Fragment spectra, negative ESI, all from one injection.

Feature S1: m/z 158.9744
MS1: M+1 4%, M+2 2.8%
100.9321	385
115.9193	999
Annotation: Reads as inorganic or metal-containing ion. RT 31.0 min. CE 21.5.

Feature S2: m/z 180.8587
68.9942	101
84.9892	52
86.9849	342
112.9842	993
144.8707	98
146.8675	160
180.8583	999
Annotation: Reads as inorganic or metal-containing ion. The spectrum may be mixed. RT 31.0 min. CE 21.5.

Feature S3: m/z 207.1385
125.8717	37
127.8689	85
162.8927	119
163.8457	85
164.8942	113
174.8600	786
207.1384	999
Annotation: Reads as inorganic or metal-containing ion. The spectrum may be mixed. RT 31.0 min. CE 21.5.

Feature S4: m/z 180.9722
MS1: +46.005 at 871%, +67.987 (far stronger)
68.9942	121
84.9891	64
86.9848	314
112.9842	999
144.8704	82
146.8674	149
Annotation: Reads as inorganic or metal-containing ion. RT 31.1 min. CE 21.5.

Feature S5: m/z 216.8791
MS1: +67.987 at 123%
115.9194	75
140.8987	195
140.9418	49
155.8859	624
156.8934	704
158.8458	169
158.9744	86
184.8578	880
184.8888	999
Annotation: Reads as inorganic or metal-containing ion. RT 31.0 min. CE 21.5.

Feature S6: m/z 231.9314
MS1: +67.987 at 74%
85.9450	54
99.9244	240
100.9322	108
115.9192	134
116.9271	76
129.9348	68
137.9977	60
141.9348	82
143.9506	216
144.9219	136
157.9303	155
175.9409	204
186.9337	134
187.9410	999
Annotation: Reads as inorganic or metal-containing ion. RT 31.0 min. CE 21.5.

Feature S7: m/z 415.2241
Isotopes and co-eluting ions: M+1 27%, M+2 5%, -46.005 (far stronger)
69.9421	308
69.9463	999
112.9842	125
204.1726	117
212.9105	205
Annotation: Best ion formula, uncertain: C23H31N2O5-. Another ion of the same compound would help confirm this. Some main peaks are unassigned, so the spectrum may be mixed. RT 31.0 min. CE 21.5.

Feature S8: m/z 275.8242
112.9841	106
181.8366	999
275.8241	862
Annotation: Reads as inorganic or metal-containing ion. A better scan would help confirm this. RT 31.0 min. CE 21.5.

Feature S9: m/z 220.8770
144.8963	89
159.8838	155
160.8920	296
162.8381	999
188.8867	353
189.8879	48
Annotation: Reads as inorganic or metal-containing ion. A better scan would help confirm this. The spectrum may be mixed. RT 31.0 min. CE 21.5.

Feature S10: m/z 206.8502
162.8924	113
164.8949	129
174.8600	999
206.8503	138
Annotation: Reads as inorganic or metal-containing ion. The spectrum may be mixed. RT 31.0 min. CE 21.5.

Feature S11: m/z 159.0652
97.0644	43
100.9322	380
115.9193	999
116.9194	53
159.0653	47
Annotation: Reads as inorganic or metal-containing ion. The spectrum may be mixed. RT 31.0 min. CE 21.5.

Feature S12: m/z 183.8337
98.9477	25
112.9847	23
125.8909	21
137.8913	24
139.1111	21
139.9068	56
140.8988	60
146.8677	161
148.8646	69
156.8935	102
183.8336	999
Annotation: Reads as inorganic or metal-containing ion. RT 31.0 min. CE 21.5.

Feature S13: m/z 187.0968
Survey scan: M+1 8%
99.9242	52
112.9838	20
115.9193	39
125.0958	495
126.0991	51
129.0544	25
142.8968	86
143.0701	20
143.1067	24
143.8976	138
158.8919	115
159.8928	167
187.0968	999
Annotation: Reads as inorganic or metal-containing ion. A better scan would help confirm this. RT 31.0 min. CE 21.5.

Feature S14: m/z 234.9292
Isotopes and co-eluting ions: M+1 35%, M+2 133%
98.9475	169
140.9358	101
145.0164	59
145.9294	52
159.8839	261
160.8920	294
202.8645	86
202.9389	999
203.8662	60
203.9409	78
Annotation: Reads as inorganic or metal-containing ion. RT 31.0 min. CE 21.5.

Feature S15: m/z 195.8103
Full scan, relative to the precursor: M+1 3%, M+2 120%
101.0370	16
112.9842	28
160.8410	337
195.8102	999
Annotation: Reads as inorganic or metal-containing ion. RT 31.1 min. CE 21.5.

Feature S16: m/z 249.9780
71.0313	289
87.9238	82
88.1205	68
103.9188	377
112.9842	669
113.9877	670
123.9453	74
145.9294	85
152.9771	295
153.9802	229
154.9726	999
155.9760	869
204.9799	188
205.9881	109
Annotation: Reads as inorganic or metal-containing ion. The spectrum may be mixed. RT 31.0 min. CE 21.5.

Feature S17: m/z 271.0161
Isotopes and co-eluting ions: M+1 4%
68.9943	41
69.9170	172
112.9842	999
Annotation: Reads as inorganic or metal-containing ion. A better scan would help confirm this. RT 31.0 min. CE 21.5.

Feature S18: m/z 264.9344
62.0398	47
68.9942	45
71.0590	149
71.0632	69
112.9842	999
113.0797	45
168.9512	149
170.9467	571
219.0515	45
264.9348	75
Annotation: Reads as inorganic or metal-containing ion. RT 31.0 min. CE 21.5.

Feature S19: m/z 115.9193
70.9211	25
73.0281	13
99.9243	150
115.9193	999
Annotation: Reads as inorganic or metal-containing ion. A better scan would help confirm this. RT 31.0 min. CE 21.5.

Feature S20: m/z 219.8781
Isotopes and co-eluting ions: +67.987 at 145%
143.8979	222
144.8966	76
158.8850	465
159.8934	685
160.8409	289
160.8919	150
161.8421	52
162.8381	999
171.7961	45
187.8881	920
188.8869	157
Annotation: Reads as inorganic or metal-containing ion. RT 31.0 min. CE 21.5.

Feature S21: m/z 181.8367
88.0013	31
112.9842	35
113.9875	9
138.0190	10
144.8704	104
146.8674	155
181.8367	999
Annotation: Reads as inorganic or metal-containing ion. RT 31.0 min. CE 21.5.

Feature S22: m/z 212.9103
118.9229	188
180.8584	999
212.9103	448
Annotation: Reads as inorganic or metal-containing ion. The spectrum may be mixed. RT 31.0 min. CE 21.5.

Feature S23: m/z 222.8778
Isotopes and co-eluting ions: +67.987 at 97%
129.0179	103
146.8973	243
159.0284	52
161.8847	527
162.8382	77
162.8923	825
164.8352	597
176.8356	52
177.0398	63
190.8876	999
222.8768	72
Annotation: Reads as inorganic or metal-containing ion. RT 31.0 min. CE 21.5.

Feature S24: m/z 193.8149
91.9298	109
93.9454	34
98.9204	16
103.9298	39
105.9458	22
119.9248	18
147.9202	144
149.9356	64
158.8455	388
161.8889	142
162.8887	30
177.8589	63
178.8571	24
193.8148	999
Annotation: Reads as inorganic or metal-containing ion. The spectrum may be mixed. RT 31.0 min. CE 21.5.

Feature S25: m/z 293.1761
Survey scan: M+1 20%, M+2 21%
70.8995	147
71.0122	64
112.9842	179
166.8900	119
220.1463	98
221.1341	44 <C17H17->
221.1544	592 <C14H21O2->
236.1051	999 <C13H16O4-•>
260.8779	894
293.1765	490 <C17H25O4- precursor>
Annotation: Ion C17H25O4-, likely [M-H]- of C17H26O4; structure open. A better scan would help confirm this. RT 31.0 min. CE 21.5.

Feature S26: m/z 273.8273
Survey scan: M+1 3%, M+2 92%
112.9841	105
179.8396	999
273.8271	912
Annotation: Reads as inorganic or metal-containing ion. A better scan would help confirm this. RT 31.0 min. CE 21.5.

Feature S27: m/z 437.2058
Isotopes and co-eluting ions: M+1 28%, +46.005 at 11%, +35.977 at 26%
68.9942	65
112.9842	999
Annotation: Best ion formula, uncertain: C23H30N2NaO5-. Another ion of the same compound would help confirm this. RT 31.0 min. CE 21.5.

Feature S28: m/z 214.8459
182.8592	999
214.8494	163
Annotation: Reads as inorganic or metal-containing ion. A better scan would help confirm this. The spectrum may be mixed. RT 31.0 min. CE 21.5.

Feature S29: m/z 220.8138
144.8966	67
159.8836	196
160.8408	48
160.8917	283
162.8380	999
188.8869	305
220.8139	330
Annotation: Reads as inorganic or metal-containing ion. RT 31.1 min. CE 21.5.

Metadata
Species: Solanum lycopersicum
Instrument: Thermo Q Exactive Plus Orbitrap
Treatment: hypoxia (48 h waterlogging)
Strain: Moneymaker
Material: roots
Method: C30 reversed phase, negative mode
Extract: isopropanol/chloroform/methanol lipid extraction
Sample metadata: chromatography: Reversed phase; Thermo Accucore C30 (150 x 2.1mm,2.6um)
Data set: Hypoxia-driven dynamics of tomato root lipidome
